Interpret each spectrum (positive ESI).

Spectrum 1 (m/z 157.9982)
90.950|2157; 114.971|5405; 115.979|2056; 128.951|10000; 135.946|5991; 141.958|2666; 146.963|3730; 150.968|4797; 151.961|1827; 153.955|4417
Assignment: Likely inorganic or metal-containing ion. Confidence 0.65. Retention 899 s.

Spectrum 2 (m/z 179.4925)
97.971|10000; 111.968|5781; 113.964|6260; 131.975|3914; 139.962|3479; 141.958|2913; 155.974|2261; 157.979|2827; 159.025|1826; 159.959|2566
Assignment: Unknown. Retention 900 s.

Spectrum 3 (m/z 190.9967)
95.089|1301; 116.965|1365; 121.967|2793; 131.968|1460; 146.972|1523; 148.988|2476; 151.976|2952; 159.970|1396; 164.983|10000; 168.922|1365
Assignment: Likely inorganic or metal-containing ion. Confidence 0.65. Retention 900 s.

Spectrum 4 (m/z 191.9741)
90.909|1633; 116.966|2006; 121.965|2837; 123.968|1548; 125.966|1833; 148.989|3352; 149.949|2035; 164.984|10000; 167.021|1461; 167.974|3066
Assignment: Likely inorganic or metal-containing ion. Confidence 0.65. Retention 901 s.

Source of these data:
Source: Mus musculus
MS platform: maXis
Preparation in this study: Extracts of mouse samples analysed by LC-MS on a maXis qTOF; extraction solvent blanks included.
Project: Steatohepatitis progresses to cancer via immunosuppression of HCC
Keywords: HCC, NAFLD, NASH
MassIVE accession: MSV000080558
